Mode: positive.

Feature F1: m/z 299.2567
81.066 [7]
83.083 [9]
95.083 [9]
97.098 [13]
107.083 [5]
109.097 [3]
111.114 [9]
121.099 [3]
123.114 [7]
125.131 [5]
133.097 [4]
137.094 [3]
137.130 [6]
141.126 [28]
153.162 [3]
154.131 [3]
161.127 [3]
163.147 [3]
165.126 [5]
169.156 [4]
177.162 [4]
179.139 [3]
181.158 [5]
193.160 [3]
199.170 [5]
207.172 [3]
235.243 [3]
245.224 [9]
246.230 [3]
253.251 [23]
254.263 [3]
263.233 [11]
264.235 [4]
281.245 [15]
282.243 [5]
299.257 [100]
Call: Ion formula C18H35O3+; adduct and structure open. A better scan would help confirm this. RT 6.6 min.

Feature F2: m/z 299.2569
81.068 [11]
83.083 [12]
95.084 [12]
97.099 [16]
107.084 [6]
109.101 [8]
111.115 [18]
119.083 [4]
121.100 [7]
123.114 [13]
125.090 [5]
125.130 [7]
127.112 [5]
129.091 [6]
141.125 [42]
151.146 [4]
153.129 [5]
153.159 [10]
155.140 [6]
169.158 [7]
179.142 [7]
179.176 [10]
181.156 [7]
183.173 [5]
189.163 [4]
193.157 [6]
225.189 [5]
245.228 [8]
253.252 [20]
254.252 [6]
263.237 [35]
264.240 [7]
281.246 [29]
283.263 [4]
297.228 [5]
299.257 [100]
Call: Ion formula C18H35O3+; adduct and structure open. A better scan would help confirm this. RT 6.6 min.

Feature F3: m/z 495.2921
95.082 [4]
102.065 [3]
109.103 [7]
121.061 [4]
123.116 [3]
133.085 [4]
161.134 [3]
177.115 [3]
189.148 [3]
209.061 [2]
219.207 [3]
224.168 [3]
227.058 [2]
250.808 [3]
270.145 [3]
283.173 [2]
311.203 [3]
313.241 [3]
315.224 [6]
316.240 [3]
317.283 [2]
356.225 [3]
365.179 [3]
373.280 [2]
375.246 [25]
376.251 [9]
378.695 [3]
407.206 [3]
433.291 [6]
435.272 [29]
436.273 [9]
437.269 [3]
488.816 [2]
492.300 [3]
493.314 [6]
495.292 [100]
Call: Best ion formula, uncertain: C25H44NaO8+. A better scan would help confirm this. RT 6.6 min.

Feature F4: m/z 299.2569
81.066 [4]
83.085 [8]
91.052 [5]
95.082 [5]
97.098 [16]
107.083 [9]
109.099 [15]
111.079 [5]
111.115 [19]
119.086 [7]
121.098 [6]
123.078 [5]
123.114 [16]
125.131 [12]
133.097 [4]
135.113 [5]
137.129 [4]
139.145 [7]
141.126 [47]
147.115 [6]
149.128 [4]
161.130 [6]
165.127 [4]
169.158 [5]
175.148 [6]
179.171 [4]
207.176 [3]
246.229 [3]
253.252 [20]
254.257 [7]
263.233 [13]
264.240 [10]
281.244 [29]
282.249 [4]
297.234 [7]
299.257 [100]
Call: Ion formula C18H35O3+; adduct and structure open. A better scan would help confirm this. RT 6.6 min.

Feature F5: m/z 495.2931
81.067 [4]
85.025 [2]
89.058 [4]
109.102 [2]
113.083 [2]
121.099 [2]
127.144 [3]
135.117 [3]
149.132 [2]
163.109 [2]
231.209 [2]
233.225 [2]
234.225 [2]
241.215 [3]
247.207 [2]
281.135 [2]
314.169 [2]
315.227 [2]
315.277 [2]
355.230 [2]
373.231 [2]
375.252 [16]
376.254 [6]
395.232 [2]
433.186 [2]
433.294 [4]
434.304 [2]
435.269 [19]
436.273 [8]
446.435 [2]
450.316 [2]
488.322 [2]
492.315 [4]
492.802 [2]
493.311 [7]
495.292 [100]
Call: Best ion formula, uncertain: C25H44NaO8+. RT 6.7 min.

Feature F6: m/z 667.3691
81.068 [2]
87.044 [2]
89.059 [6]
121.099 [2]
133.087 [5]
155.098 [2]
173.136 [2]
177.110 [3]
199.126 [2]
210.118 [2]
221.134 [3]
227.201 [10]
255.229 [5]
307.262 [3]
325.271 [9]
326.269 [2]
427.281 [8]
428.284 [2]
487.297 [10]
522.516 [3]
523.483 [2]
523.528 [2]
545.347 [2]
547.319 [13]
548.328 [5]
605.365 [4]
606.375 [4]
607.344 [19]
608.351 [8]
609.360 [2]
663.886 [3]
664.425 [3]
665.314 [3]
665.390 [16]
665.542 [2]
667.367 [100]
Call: Neutral losses: C2H4O2 to 607.344. Low-mass fragments fit 89.059 C4H9O2+, 87.044 C4H7O2+. Often a marker: 89.059 (polyethylene glycol unit); isomers are possible. RT 6.7 min.

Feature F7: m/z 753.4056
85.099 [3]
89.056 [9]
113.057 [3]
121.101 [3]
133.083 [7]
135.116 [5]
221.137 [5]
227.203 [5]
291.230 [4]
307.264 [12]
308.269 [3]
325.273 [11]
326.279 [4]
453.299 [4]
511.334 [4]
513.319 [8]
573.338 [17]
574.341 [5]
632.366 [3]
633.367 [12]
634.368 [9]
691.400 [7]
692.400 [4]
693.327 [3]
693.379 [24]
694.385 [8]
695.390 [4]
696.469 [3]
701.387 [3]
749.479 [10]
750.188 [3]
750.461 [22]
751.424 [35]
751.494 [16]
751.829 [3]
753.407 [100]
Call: Neutral losses: C6H12O6 to 573.338. Low-mass fragments fit 135.116 C10H15+, 121.101 C9H13+. RT 6.7 min.

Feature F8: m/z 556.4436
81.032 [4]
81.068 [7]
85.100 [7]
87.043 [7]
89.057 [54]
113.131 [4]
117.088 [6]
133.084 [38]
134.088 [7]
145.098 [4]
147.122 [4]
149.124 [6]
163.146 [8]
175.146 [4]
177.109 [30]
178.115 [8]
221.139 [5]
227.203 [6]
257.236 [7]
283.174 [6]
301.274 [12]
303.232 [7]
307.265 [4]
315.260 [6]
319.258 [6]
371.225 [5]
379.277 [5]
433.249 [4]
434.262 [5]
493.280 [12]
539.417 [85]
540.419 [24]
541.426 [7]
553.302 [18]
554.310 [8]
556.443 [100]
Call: Ion formula C28H62NO9+; adduct and structure open. A better scan would help confirm this. RT 6.6 min.

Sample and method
Sample origin: Homo sapiens
MS platform: maXis impact HD
Sample: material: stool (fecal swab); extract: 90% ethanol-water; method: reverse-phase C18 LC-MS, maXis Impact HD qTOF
Dataset: American Gut Phase 1 - Metabolomics
MassIVE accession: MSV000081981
